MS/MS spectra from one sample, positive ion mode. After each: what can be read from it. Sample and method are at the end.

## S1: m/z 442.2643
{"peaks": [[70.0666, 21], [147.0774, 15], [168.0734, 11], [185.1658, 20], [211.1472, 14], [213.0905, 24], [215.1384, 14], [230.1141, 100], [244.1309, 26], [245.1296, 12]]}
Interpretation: Ion C20H36N5O6+, likely [M+H]+ of C20H35N5O6; structure open. This scan alone may not settle the call. Observed at 1.0 min.
Assigned peaks: 70.0666: C4H8N+; 147.0774: C5H11N2O3+; 185.1658: C10H21N2O+; 211.1472: C16H19+; 213.0905: C14H13O2+; 215.1384: C10H19N2O3+; 230.1141: C9H16N3O4+; 244.1309: C10H18N3O4+

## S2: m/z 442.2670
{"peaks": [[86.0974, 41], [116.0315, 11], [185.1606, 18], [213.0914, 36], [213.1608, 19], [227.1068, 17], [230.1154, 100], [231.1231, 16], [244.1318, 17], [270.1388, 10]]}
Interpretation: Ion C20H36N5O6+, likely [M+H]+ of C20H35N5O6; structure open. This scan alone may not settle the call. Observed at 1.1 min.
Assigned peaks: 86.0974: C5H12N+; 213.0914: C14H13O2+; 213.1608: C11H21N2O2+; 227.1068: C15H15O2+; 244.1318: C10H18N3O4+; 270.1388: C7H20N5O6+

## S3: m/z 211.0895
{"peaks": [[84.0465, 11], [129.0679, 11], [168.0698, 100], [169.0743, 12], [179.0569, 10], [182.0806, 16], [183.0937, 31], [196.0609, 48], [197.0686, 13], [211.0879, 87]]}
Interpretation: [M+H]+ of C13H10N2O, probably Pyocyanin, C[n+]1c2ccccc2nc2c([O-])cccc21. Class: Diazanaphthalenes. Observed at 1.3 min.
Ranked candidates for C13H10N2O [M+H]+: Pyocyanin, C[n+]1c2ccccc2nc2c([O-])cccc21 0.88; something else 0.12
Assigned peaks: 183.0937: C12H11N2+; 197.0686: C12H9N2O+; 211.0879: C13H11N2O+ precursor

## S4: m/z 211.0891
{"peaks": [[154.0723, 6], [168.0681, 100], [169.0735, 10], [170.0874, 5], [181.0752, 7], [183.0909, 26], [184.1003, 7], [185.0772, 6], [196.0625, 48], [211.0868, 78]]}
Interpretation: [M+H]+ of C13H10N2O, probably Pyocyanin, C[n+]1c2ccccc2nc2c([O-])cccc21. Class: Diazanaphthalenes. Observed at 1.4 min.
Ranked candidates for C13H10N2O [M+H]+: Pyocyanin, C[n+]1c2ccccc2nc2c([O-])cccc21 0.89; something else 0.11
Assigned peaks: 181.0752: C12H9N2+; 183.0909: C12H11N2+; 211.0868: C13H11N2O+ precursor

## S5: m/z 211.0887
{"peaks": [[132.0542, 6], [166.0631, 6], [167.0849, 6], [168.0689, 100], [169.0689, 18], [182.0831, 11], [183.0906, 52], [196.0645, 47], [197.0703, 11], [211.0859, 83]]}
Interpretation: [M+H]+ of C13H10N2O, probably Pyocyanin, C[n+]1c2ccccc2nc2c([O-])cccc21. Observed at 1.5 min.
Ranked candidates for C13H10N2O [M+H]+: Pyocyanin, C[n+]1c2ccccc2nc2c([O-])cccc21 0.88; something else 0.12
Assigned peaks: 166.0631: C12H8N+; 183.0906: C12H11N2+; 211.0859: C13H11N2O+ precursor

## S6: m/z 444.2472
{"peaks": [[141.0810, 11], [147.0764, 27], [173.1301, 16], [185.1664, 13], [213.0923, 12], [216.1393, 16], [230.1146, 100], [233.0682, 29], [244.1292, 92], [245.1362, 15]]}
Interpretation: Best ion formula, uncertain: C19H34N5O7+. This scan alone may not settle the call. Observed at 1.5 min.
Assigned peaks: 147.0764: C5H11N2O3+; 173.1301: C8H17N2O2+; 185.1664: C10H21N2O+; 213.0923: C14H13O2+; 216.1393: C14H18NO+; 230.1146: C9H16N3O4+; 244.1292: C10H18N3O4+; 245.1362: C12H21O5+

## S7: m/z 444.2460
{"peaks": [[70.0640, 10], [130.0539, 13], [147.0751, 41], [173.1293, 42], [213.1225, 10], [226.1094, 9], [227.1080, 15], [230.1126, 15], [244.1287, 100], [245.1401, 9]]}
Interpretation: Best ion formula, uncertain: C19H34N5O7+. Observed at 1.6 min.
Assigned peaks: 70.0640: C4H8N+; 173.1293: C8H17N2O2+; 213.1225: C10H17N2O3+; 227.1080: C15H15O2+; 230.1126: C9H16N3O4+; 244.1287: C10H18N3O4+; 245.1401: C12H21O5+

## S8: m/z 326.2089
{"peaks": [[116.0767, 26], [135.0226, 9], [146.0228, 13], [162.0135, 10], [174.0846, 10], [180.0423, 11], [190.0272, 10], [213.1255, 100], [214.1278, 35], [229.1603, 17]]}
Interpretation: Ion C16H28N3O4+, likely [M+H]+ of C16H27N3O4; structure open. This scan alone may not settle the call. Observed at 1.7 min.
Ranked candidates for C16H27N3O4 [M+H]+: Ile-Pro-Pro, CCC(C)C(N)C(=O)N1CCCC1C(=O)N1CCCC1C(=O)O 0.27; Leu-Pro-Pro, CC(C)CC(N)C(=O)N1CCCC1C(=O)N1CCCC1C(=O)O 0.26; something else 0.47

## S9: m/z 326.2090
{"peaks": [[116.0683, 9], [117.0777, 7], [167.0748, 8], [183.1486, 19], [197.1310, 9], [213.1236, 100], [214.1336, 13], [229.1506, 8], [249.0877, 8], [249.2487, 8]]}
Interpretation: Ion C16H28N3O4+, likely [M+H]+ of C16H27N3O4; structure open. Observed at 1.7 min.
Ranked candidates for C16H27N3O4 [M+H]+: Ile-Pro-Pro, CCC(C)C(N)C(=O)N1CCCC1C(=O)N1CCCC1C(=O)O 0.44; Leu-Pro-Pro, CC(C)CC(N)C(=O)N1CCCC1C(=O)N1CCCC1C(=O)O 0.20; something else 0.36
Assigned peaks: 183.1486: C10H19N2O+; 197.1310: C15H17+; 213.1236: C10H17N2O3+; 214.1336: C13H16N3+

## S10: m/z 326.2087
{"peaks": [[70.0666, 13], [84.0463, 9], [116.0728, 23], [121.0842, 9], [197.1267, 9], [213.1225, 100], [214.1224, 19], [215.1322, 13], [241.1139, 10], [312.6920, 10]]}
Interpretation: Best ion formula, uncertain: C16H28N3O4+. Observed at 1.7 min.
Ranked candidates for C16H27N3O4 [M+H]+: Ile-Pro-Pro, CCC(C)C(N)C(=O)N1CCCC1C(=O)N1CCCC1C(=O)O 0.34; Leu-Pro-Pro, CC(C)CC(N)C(=O)N1CCCC1C(=O)N1CCCC1C(=O)O 0.19; something else 0.47
Assigned peaks: 70.0666: C4H8N+; 197.1267: C10H17N2O2+; 213.1225: C10H17N2O3+; 214.1224: C14H16NO+

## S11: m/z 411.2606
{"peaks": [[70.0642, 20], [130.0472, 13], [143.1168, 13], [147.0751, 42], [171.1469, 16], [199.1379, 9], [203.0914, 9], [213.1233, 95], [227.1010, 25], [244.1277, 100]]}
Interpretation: Ion C20H35N4O5+, likely [M+H]+ of C20H34N4O5; structure open. Observed at 1.8 min.
Ranked candidates for C20H34N4O5 [M+H]+: CC(C)C(N)C(=O)NC(C(=O)N1CCCC1C(=O)N1CCCC1C(=O)O)C(C)C 0.16; something else 0.84
Assigned peaks: 70.0642: C4H8N+; 143.1168: C7H15N2O+; 147.0751: C5H11N2O3+; 213.1233: C10H17N2O3+; 227.1010: C10H15N2O4+; 244.1277: C10H18N3O4+

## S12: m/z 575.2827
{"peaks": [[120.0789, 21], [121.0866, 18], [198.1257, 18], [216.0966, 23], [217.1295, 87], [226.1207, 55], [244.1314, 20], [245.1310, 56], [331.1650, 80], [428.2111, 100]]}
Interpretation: Tentatively NC(=O)CCC(NC(=O)C1CCCN1C(=O)C1CCCN1C(=O)C(N)Cc1ccccc1)C(=O)NC(CO)C(=O)O or a related isomer (C27H38N6O8, [M+H]+). Class: Polypeptides. Observed at 1.8 min.
Ranked candidates for C27H38N6O8 [M+H]+: NC(=O)CCC(NC(=O)C1CCCN1C(=O)C1CCCN1C(=O)C(N)Cc1ccccc1)C(=O)NC(CO)C(=O)O 0.69; something else 0.31
Assigned peaks: 121.0866: C5H13O3+; 216.0966: C8H14N3O4+; 217.1295: C8H17N4O3+

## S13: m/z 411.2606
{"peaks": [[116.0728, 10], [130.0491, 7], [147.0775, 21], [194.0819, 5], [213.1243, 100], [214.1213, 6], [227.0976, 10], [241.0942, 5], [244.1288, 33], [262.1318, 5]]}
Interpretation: Tentatively CC(C)C(N)C(=O)NC(C(=O)N1CCCC1C(=O)N1CCCC1C(=O)O)C(C)C or a related isomer (C20H34N4O5, [M+H]+). Class: Polypeptides. Observed at 1.8 min.
Ranked candidates for C20H34N4O5 [M+H]+: CC(C)C(N)C(=O)NC(C(=O)N1CCCC1C(=O)N1CCCC1C(=O)O)C(C)C 0.66; something else 0.34
Assigned peaks: 130.0491: C5H8NO3+; 147.0775: C5H11N2O3+; 194.0819: C10H12NO3+; 213.1243: C10H17N2O3+; 214.1213: C14H16NO+; 241.0942: C9H13N4O4+; 244.1288: C10H18N3O4+

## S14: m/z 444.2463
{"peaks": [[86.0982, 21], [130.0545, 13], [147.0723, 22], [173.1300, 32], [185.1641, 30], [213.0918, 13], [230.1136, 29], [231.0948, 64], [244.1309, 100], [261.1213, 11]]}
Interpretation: Ion C19H34N5O7+, likely [M+H]+ of C19H33N5O7; structure open. This scan alone may not settle the call. Observed at 1.8 min.
Ranked candidates for C19H33N5O7 [M+H]+: CC(C)C(NC(=O)C(N)C(C)O)C(=O)N1CCCC1C(=O)NC(CCC(N)=O)C(=O)O (in silico) 0.06; CCC(C)C(NC(=O)C(N)CO)C(=O)N1CCCC1C(=O)NC(CCC(N)=O)C(=O)O (in silico) 0.04; something else 0.90
Assigned peaks: 86.0982: C5H12N+; 173.1300: C8H17N2O2+; 185.1641: C10H21N2O+; 213.0918: C14H13O2+; 230.1136: C9H16N3O4+; 261.1213: C9H17N4O5+

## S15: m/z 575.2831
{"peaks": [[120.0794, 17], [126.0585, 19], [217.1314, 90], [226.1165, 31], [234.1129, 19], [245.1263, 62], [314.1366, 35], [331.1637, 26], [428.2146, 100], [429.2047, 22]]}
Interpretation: Best ion formula, uncertain: C27H39N6O8+. This scan alone may not settle the call. Observed at 1.8 min.
Ranked candidates for C27H38N6O8 [M+H]+: NC(=O)CCC(NC(=O)C1CCCN1C(=O)C1CCCN1C(=O)C(N)Cc1ccccc1)C(=O)NC(CO)C(=O)O 0.48; something else 0.52
Assigned peaks: 120.0794: C8H10N+; 234.1129: C13H16NO3+

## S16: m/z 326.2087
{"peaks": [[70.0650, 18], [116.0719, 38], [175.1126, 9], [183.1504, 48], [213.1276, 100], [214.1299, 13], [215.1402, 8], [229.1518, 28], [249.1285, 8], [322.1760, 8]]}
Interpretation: Ion C16H28N3O4+, likely [M+H]+ of C16H27N3O4; structure open. This scan alone may not settle the call. Observed at 1.8 min.
Ranked candidates for C16H27N3O4 [M+H]+: Ile-Pro-Pro, CCC(C)C(N)C(=O)N1CCCC1C(=O)N1CCCC1C(=O)O 0.27; Leu-Pro-Pro, CC(C)CC(N)C(=O)N1CCCC1C(=O)N1CCCC1C(=O)O 0.26; something else 0.47
Assigned peaks: 70.0650: C4H8N+; 116.0719: C5H10NO2+; 175.1126: C12H15O+; 183.1504: C10H19N2O+; 213.1276: C15H17O+; 215.1402: C10H19N2O3+

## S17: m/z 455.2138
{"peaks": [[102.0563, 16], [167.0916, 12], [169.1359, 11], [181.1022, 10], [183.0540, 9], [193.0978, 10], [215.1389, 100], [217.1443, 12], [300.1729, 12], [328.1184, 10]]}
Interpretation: Ion C20H31N4O8+, likely [M+H]+ of C20H30N4O8; structure open. This scan alone may not settle the call. Observed at 1.9 min.
Ranked candidates for C20H30N4O8 [M+H]+: CC(C)C(NC(=O)C1CCCN1C(=O)C(CCC(=O)O)NC(=O)C1CCC(=O)N1)C(=O)O (in silico) 0.13; something else 0.87
Assigned peaks: 102.0563: C4H8NO2+; 181.1022: C14H13+; 183.0540: C11H7N2O+; 193.0978: C10H13N2O2+; 215.1389: C10H19N2O3+; 328.1184: C18H18NO5+

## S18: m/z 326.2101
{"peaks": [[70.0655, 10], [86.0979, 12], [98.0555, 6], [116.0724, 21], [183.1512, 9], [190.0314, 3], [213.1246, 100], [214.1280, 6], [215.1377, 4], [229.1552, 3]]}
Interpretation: Tentatively Ile-Pro-Pro, CCC(C)C(N)C(=O)N1CCCC1C(=O)N1CCCC1C(=O)O or a related isomer (C16H27N3O4, [M+H]+). Class: Polypeptides. Observed at 1.9 min.
Ranked candidates for C16H27N3O4 [M+H]+: Ile-Pro-Pro, CCC(C)C(N)C(=O)N1CCCC1C(=O)N1CCCC1C(=O)O 0.34; Leu-Pro-Pro, CC(C)CC(N)C(=O)N1CCCC1C(=O)N1CCCC1C(=O)O 0.30; something else 0.36
Assigned peaks: 70.0655: C4H8N+; 86.0979: C5H12N+; 116.0724: C5H10NO2+; 183.1512: C10H19N2O+; 213.1246: C10H17N2O3+

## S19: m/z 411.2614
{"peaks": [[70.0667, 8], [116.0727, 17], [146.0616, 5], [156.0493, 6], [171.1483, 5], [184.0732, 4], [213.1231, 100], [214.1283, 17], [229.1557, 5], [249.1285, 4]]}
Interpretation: Likely CC(C)C(N)C(=O)NC(C(=O)N1CCCC1C(=O)N1CCCC1C(=O)O)C(C)C or a close isomer (C20H34N4O5, [M+H]+). Class: Polypeptides. Observed at 1.9 min.
Ranked candidates for C20H34N4O5 [M+H]+: CC(C)C(N)C(=O)NC(C(=O)N1CCCC1C(=O)N1CCCC1C(=O)O)C(C)C 0.74; something else 0.26
Assigned peaks: 70.0667: C4H8N+; 146.0616: C9H8NO+; 171.1483: C9H19N2O+; 213.1231: C10H17N2O3+; 229.1557: C11H21N2O3+; 249.1285: C18H17O+

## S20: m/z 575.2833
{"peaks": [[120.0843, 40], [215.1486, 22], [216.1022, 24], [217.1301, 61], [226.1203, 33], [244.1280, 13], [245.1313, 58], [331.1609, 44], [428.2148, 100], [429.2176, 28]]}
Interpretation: Best ion formula, uncertain: C27H39N6O8+. This scan alone may not settle the call. Observed at 1.9 min.
Ranked candidates for C27H38N6O8 [M+H]+: NC(=O)CCC(NC(=O)C1CCCN1C(=O)C1CCCN1C(=O)C(N)Cc1ccccc1)C(=O)NC(CO)C(=O)O 0.41; something else 0.59
Assigned peaks: 215.1486: C9H19N4O2+; 216.1022: C13H14NO2+; 217.1301: C8H17N4O3+; 244.1280: C10H18N3O4+; 245.1313: C19H17+

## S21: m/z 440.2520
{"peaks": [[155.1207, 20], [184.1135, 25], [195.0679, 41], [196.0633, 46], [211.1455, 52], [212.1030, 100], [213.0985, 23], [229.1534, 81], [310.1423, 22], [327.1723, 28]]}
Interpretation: Ion C20H34N5O6+, likely [M+H]+ of C20H33N5O6; structure open. This scan alone may not settle the call. Observed at 1.9 min.
Ranked candidates for C20H33N5O6 [M+H]+: CCC(C)C(N)C(=O)N1CCCC1C(=O)NC(CC(N)=O)C(=O)N1CCCC1C(=O)O (in silico) 0.05; CC(C)CC(N)C(=O)N1CCCC1C(=O)NC(CC(N)=O)C(=O)N1CCCC1C(=O)O (in silico) 0.05; something else 0.90
Assigned peaks: 184.1135: C13H14N+; 211.1455: C11H19N2O2+; 212.1030: C9H14N3O3+; 213.0985: C8H13N4O3+; 229.1534: C11H21N2O3+; 327.1723: C19H23N2O3+

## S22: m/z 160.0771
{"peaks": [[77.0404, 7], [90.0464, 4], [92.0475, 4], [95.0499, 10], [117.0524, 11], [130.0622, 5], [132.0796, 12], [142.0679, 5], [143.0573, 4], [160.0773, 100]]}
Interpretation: Best ion formula, uncertain: C10H10NO+. This scan alone may not settle the call. Observed at 2.0 min.

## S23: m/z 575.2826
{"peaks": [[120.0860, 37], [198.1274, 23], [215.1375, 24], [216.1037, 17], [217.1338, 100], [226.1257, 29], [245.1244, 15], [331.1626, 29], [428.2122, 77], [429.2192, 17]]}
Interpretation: Likely NC(=O)CCC(NC(=O)C1CCCN1C(=O)C1CCCN1C(=O)C(N)Cc1ccccc1)C(=O)NC(CO)C(=O)O or a close isomer (C27H38N6O8, [M+H]+). Class: Polypeptides. This scan alone may not settle the call. Observed at 2.0 min.
Ranked candidates for C27H38N6O8 [M+H]+: NC(=O)CCC(NC(=O)C1CCCN1C(=O)C1CCCN1C(=O)C(N)Cc1ccccc1)C(=O)NC(CO)C(=O)O 0.72; something else 0.28
Assigned peaks: 198.1274: C14H16N+; 216.1037: C13H14NO2+; 217.1338: C13H17N2O+; 245.1244: C9H17N4O4+; 429.2192: C20H33N2O8+

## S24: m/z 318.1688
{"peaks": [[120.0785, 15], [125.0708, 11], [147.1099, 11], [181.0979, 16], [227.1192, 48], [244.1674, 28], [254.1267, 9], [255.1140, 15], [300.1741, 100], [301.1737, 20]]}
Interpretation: Best ion formula, uncertain: C18H24NO4+. This scan alone may not settle the call. Much of the strong signal is not assigned to this ion. Observed at 2.0 min.

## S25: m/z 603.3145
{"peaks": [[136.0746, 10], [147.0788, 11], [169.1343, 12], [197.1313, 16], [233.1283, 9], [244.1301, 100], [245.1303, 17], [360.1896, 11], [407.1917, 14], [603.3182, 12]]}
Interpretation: Likely CC(C)C(N)C(=O)N1CCCC1C(=O)NC(Cc1ccc(O)cc1)C(=O)N1CCCC1C(=O)NC(CCC(N)=O)C(=O)O or a close isomer (C29H42N6O8, [M+H]+). Class: Polypeptides. Observed at 2.0 min.
Ranked candidates for C29H42N6O8 [M+H]+: CC(C)C(N)C(=O)N1CCCC1C(=O)NC(Cc1ccc(O)cc1)C(=O)N1CCCC1C(=O)NC(CCC(N)=O)C(=O)O 0.77; something else 0.23
Assigned peaks: 136.0746: C8H10NO+; 169.1343: C9H17N2O+; 197.1313: C15H17+; 233.1283: C13H17N2O2+; 244.1301: C10H18N3O4+; 603.3182: C29H43N6O8+ precursor

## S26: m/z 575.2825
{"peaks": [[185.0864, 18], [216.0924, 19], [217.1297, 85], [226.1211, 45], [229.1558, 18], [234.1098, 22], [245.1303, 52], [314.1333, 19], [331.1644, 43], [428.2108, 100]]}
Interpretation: Likely NC(=O)CCC(NC(=O)C1CCCN1C(=O)C1CCCN1C(=O)C(N)Cc1ccccc1)C(=O)NC(CO)C(=O)O or a close isomer (C27H38N6O8, [M+H]+). Class: Polypeptides. Observed at 2.0 min.
Ranked candidates for C27H38N6O8 [M+H]+: NC(=O)CCC(NC(=O)C1CCCN1C(=O)C1CCCN1C(=O)C(N)Cc1ccccc1)C(=O)NC(CO)C(=O)O 0.72; something else 0.28
Assigned peaks: 217.1297: C8H17N4O3+; 229.1558: C11H21N2O3+

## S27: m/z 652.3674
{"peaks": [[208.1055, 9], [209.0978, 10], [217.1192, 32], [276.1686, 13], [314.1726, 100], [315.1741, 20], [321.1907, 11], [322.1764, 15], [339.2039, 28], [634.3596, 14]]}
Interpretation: Ion C30H50N7O9+, likely [M+H]+ of C30H49N7O9; structure open. Class: Polypeptides. Observed at 2.0 min.
Ranked candidates for C30H49N7O9 [M+H]+: CC(C)CC(NC(=O)C1CCCN1C(=O)C(N)CCC(N)=O)C(=O)N1CCCC1C(=O)N1CCCC1C(=O)NC(C(=O)O)C(C)O (in silico) 0.13; something else 0.87
Assigned peaks: 634.3596: C30H48N7O8+

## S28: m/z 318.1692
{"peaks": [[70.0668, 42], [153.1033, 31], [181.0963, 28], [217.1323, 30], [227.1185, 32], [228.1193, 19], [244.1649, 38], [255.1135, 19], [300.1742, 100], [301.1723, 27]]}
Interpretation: Best ion formula, uncertain: C18H24NO4+. This scan alone may not settle the call. Much of the strong signal is not assigned to this ion. Observed at 2.0 min.

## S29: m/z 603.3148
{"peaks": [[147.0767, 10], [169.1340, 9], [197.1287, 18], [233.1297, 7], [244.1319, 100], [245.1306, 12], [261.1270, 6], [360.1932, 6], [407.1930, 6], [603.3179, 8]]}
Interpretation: Likely CC(C)C(N)C(=O)N1CCCC1C(=O)NC(Cc1ccc(O)cc1)C(=O)N1CCCC1C(=O)NC(CCC(N)=O)C(=O)O or a close isomer (C29H42N6O8, [M+H]+). Class: Polypeptides. Observed at 2.0 min.
Ranked candidates for C29H42N6O8 [M+H]+: CC(C)C(N)C(=O)N1CCCC1C(=O)NC(Cc1ccc(O)cc1)C(=O)N1CCCC1C(=O)NC(CCC(N)=O)C(=O)O 0.78; something else 0.22
Assigned peaks: 147.0767: C5H11N2O3+; 169.1340: C9H17N2O+; 197.1287: C10H17N2O2+; 261.1270: C19H17O+; 603.3179: C29H43N6O8+ precursor

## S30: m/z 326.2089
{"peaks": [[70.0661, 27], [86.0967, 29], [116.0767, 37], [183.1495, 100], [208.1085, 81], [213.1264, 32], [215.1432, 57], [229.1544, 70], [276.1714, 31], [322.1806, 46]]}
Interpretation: Best ion formula, uncertain: C16H28N3O4+. This scan alone may not settle the call. Observed at 2.0 min.
Ranked candidates for C16H27N3O4 [M+H]+: Ile-Pro-Pro, CCC(C)C(N)C(=O)N1CCCC1C(=O)N1CCCC1C(=O)O 0.21; Leu-Pro-Pro, CC(C)CC(N)C(=O)N1CCCC1C(=O)N1CCCC1C(=O)O 0.20; something else 0.59
Assigned peaks: 70.0661: C4H8N+; 86.0967: C5H12N+; 183.1495: C10H19N2O+; 208.1085: C10H14N3O2+; 213.1264: C15H17O+; 215.1432: C15H19O+; 229.1544: C11H21N2O3+; 276.1714: C15H22N3O2+

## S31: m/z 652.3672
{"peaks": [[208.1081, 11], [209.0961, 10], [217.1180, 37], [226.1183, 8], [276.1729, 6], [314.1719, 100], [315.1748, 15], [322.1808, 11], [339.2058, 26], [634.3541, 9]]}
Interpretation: Ion C30H50N7O9+, likely [M+H]+ of C30H49N7O9; structure open. Observed at 2.1 min.
Ranked candidates for C30H49N7O9 [M+H]+: CC(C)CC(NC(=O)C1CCCN1C(=O)C(N)CCC(N)=O)C(=O)N1CCCC1C(=O)N1CCCC1C(=O)NC(C(=O)O)C(C)O (in silico) 0.13; something else 0.87
Assigned peaks: 208.1081: C10H14N3O2+; 209.0961: C15H13O+; 226.1183: C10H16N3O3+; 634.3541: C30H48N7O8+

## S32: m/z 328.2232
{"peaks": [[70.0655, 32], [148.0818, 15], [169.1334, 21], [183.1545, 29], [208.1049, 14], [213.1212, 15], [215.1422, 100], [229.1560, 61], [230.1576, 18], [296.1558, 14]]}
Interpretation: Best ion formula, uncertain: C16H30N3O4+. This scan alone may not settle the call. Observed at 2.1 min.
Ranked candidates for C16H29N3O4 [M+H]+: CCC(C)C(NC(=O)C1CCCN1C(=O)C(N)C(C)C)C(=O)O 0.09; Diprotin B, CC(C)CC(NC(=O)C1CCCN1C(=O)C(N)C(C)C)C(=O)O 0.08; Ile-Pro-Val, CCC(C)C(N)C(=O)N1CCCC1C(=O)NC(C(=O)O)C(C)C 0.07; something else 0.76
Assigned peaks: 70.0655: C4H8N+; 169.1334: C9H17N2O+; 213.1212: C10H17N2O3+; 215.1422: C15H19O+; 229.1560: C11H21N2O3+

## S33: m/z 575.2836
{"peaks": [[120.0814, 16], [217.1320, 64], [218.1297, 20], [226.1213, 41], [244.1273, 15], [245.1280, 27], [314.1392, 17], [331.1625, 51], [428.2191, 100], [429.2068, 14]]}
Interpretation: Best ion formula, uncertain: C27H39N6O8+. This scan alone may not settle the call. Observed at 2.1 min.
Ranked candidates for C27H38N6O8 [M+H]+: NC(=O)CCC(NC(=O)C1CCCN1C(=O)C1CCCN1C(=O)C(N)Cc1ccccc1)C(=O)NC(CO)C(=O)O 0.41; something else 0.59
Assigned peaks: 120.0814: C8H10N+; 218.1297: C12H16N3O+; 226.1213: C15H16NO+; 245.1280: C14H17N2O2+; 428.2191: C23H30N3O5+

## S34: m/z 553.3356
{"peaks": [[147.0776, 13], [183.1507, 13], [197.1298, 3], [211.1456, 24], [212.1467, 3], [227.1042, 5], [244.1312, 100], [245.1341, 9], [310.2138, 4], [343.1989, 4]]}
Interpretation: Tentatively CC(C)CC(N)C(=O)N1CCCC1C(=O)NC(C(=O)N1CCCC1C(=O)NC(CCC(N)=O)C(=O)O)C(C)C or a related isomer (C26H44N6O7, [M+H]+). Observed at 2.1 min.
Ranked candidates for C26H44N6O7 [M+H]+: CC(C)CC(N)C(=O)N1CCCC1C(=O)NC(C(=O)N1CCCC1C(=O)NC(CCC(N)=O)C(=O)O)C(C)C 0.54; CCC(C)C(N)C(=O)N1CCCC1C(=O)NC(C(=O)N1CCCC1C(=O)NC(CCC(N)=O)C(=O)O)C(C)C (in silico) 0.07; something else 0.39
Assigned peaks: 147.0776: C5H11N2O3+; 183.1507: C10H19N2O+

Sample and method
Source: Pseudomonas aeruginosa
Instrument: microTOF LC
Sample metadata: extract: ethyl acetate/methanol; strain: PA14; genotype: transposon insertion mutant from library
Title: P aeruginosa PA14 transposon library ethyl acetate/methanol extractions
